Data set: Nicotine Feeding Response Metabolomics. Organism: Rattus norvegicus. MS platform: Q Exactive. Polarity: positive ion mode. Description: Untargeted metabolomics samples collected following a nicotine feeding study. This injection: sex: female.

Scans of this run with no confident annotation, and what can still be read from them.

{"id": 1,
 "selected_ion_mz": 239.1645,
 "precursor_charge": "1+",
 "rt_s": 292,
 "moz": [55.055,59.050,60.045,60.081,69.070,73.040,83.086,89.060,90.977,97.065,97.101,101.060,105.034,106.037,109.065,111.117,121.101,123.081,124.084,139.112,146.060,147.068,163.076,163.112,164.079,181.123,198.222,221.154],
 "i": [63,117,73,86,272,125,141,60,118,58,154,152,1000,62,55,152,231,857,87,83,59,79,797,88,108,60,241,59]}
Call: Best ion formula, uncertain: C14H23O3+.
Chance of each structure for C14H22O3 [M+H]+: 2-[(3S,4R)-4-methyl-2-oxo-3-(3-oxobutyl)cyclohexyl]propanal, CC(=O)CCC1C(=O)C(C(C)C=O)CCC1C (0.10) | 2,6-dimethyl-2,6-bis(2-oxopropyl)cyclohexan-1-one, CC(=O)CC1(C)CCCC(C)(CC(C)=O)C1=O (0.06) | other (0.84)

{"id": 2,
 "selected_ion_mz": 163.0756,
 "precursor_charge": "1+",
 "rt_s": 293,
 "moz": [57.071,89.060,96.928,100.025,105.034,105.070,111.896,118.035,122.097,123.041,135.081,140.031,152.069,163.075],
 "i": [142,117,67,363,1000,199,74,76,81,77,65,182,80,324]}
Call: C10H11O2+; most likely C10H10O2 as [M+H]+. No structure assigned. A better scan would help confirm this.
Chance of each structure for C10H10O2 [M+H]+: Benzoylacetone, CC(=O)CC(=O)c1ccccc1 (0.18) | Allyl benzoate, C=CCOC(=O)c1ccccc1 (0.17) | 1-(7-methoxycyclohepta-1,3,4,6-tetraen-1-yl)ethanone, COC1=CC=C=CC=C1C(C)=O (0.11) | other (0.54)

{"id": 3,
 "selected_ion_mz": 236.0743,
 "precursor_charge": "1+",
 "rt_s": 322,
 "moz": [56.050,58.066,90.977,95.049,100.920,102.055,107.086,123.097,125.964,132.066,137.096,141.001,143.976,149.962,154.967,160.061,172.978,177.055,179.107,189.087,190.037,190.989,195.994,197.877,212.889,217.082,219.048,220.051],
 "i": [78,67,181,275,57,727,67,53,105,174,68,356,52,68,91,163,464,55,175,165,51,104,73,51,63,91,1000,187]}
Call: C12H14NO2S+; most likely C12H13NO2S as [M+H]+. No structure assigned.
Chance of each structure for C12H10O2S [M+NH4]+: Diphenylsulfone, O=S(=O)(c1ccccc1)c1ccccc1 (0.10) | other (0.90)

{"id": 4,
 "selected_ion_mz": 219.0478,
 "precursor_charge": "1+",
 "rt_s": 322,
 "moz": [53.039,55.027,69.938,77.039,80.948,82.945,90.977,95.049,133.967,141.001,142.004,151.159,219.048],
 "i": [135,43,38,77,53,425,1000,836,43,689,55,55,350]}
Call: [M+H]+ of C12H10O2S, probably Diphenylsulfone, O=S(=O)(c1ccccc1)c1ccccc1.
Chance of each structure for C12H10O2S [M+H]+: Diphenylsulfone, O=S(=O)(c1ccccc1)c1ccccc1 (0.88) | other (0.12)

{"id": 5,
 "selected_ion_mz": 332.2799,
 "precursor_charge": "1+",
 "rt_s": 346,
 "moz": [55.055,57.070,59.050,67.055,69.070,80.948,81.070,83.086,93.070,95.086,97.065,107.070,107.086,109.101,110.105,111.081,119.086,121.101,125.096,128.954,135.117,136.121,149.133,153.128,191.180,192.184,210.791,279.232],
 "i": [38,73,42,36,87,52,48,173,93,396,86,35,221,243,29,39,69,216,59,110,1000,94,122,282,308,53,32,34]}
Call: C18H38NO4+; most likely C18H34O4 as [M+NH4]+. No structure assigned.
Chance of each structure for C18H34O4 [M+NH4]+: CC(C)CC(C)(C#CC(C)(CC(C)C)OCCO)OCCO (0.29) | other (0.71)

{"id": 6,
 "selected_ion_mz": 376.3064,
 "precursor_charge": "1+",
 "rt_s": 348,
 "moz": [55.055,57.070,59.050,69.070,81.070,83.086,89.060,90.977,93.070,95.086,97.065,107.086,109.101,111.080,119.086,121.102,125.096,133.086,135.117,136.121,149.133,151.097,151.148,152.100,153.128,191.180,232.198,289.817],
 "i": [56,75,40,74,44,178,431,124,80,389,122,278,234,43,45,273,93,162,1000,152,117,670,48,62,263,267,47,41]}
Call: C20H42NO5+; most likely C20H38O5 as [M+NH4]+. No structure assigned.

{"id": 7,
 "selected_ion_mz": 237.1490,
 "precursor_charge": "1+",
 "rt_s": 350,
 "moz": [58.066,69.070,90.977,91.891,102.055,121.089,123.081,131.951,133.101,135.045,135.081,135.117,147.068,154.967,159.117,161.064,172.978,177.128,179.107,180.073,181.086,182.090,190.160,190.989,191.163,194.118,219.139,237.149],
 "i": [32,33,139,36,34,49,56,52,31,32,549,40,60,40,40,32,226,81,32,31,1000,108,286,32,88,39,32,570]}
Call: C14H21O3+; most likely C14H20O3 as [M+H]+. No structure assigned.

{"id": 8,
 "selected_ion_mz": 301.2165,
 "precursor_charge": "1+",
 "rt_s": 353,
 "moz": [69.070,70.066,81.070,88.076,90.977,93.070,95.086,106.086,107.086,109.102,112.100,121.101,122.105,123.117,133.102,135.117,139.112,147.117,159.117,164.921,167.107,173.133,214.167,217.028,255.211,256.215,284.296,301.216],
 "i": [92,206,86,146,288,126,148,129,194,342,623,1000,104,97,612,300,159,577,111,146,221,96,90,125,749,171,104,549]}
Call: Neutral losses: CH2O2 to 255.211. Fragments with one fitting formula: 147.117 C11H15+, 133.102 C10H13+, 121.101 C9H13+.

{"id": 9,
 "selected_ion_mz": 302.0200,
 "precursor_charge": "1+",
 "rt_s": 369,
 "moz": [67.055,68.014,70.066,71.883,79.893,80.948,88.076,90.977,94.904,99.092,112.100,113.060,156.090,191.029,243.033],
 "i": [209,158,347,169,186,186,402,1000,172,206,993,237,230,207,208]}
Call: Fragments with one fitting formula: 88.076 C4H10NO+, 70.066 C4H8N+, 67.055 C5H7+. Possible markers: 70.066 (proline immonium).

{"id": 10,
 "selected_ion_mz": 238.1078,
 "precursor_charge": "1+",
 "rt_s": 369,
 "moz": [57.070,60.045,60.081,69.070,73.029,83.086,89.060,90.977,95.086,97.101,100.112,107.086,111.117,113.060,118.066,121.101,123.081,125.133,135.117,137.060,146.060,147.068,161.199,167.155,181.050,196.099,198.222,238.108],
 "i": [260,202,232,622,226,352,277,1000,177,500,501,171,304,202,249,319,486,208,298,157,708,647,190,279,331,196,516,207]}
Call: Fragments with one fitting formula: 100.112 C6H14N+, 97.101 C7H13+, 69.070 C5H9+.

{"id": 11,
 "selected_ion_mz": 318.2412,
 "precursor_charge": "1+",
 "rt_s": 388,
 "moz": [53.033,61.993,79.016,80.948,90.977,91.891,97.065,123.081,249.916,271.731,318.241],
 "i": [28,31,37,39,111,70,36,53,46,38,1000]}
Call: Ion formula C18H33NNaO2+; adduct and structure open. This ion alone may not settle the call.

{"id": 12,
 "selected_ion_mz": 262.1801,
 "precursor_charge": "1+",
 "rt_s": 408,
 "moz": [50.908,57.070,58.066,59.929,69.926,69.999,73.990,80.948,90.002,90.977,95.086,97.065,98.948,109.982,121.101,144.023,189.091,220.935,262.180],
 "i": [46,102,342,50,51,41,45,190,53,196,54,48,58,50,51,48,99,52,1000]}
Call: Ion formula C16H24NO2+; adduct and structure open. A better scan would help confirm this.

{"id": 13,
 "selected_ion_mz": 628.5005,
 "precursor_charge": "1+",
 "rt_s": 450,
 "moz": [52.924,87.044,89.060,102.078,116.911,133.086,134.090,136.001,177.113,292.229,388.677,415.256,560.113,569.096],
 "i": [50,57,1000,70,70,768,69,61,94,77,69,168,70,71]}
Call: Tentatively CCCCCCCCCCCCCCOCCOCCOCCOCCOCCOCCOCCOCCOCCO or a related isomer (C32H66O10, [M+NH4]+).
Chance of each structure for C32H66O10 [M+NH4]+: CCCCCCCCCCCCCCOCCOCCOCCOCCOCCOCCOCCOCCOCCO (0.64) | other (0.36)

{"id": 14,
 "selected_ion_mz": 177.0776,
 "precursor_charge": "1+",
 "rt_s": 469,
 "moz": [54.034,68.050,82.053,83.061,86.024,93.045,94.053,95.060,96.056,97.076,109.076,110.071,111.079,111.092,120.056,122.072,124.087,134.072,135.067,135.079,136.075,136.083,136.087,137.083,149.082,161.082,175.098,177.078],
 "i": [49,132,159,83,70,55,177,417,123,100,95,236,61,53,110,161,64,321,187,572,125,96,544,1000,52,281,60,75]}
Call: Best ion formula, uncertain: C8H9N4O+.

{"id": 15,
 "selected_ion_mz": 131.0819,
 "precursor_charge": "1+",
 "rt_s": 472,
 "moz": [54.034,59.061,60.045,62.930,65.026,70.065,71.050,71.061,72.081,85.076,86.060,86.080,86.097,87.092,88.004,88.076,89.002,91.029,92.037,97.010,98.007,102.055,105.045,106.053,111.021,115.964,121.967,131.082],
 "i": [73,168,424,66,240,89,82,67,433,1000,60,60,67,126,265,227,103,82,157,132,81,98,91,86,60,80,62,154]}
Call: C5H11N2O2+; most likely C5H10N2O2 as [M+H]+. No structure assigned.

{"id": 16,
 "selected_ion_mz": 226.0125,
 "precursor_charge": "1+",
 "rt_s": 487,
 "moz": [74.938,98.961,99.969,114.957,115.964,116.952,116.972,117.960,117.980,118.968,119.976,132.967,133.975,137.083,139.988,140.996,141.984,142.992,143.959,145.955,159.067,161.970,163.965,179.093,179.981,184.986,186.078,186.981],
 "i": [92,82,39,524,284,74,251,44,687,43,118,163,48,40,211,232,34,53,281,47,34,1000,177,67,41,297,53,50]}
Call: Likely inorganic or metal-containing ion.

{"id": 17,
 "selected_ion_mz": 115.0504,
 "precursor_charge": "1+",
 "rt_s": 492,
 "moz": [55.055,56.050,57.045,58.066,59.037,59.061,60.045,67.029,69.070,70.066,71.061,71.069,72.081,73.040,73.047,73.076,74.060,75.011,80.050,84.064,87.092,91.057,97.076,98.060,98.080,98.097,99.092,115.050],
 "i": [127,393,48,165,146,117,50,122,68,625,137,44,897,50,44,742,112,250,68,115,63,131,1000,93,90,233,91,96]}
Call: Best ion formula, uncertain: C4H7N2O2+. This spectrum alone may not be enough to confirm it. Some main peaks are unassigned, so the spectrum may be mixed.

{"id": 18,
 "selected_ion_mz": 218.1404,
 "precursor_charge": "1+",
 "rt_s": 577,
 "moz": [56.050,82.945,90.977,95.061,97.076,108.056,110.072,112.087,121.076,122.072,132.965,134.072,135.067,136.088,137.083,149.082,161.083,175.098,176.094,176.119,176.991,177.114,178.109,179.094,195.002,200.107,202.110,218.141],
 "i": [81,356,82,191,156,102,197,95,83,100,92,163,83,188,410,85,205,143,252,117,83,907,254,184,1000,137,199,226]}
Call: Best ion formula, uncertain: C11H16N5+. This ion alone may not settle the call.

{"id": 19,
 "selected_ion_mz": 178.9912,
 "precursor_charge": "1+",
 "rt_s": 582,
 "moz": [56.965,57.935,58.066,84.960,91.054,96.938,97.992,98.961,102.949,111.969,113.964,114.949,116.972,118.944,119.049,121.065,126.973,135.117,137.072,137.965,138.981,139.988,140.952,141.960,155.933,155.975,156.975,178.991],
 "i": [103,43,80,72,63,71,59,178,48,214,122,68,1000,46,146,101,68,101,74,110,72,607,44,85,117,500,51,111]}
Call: Likely inorganic or metal-containing ion.

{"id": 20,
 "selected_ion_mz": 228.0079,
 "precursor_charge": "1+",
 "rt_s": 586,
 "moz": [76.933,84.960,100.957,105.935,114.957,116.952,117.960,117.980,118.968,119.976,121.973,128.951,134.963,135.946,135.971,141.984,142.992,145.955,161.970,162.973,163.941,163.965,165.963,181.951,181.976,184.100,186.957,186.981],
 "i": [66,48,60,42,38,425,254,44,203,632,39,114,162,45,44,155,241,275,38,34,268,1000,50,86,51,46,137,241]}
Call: Likely inorganic or metal-containing ion.
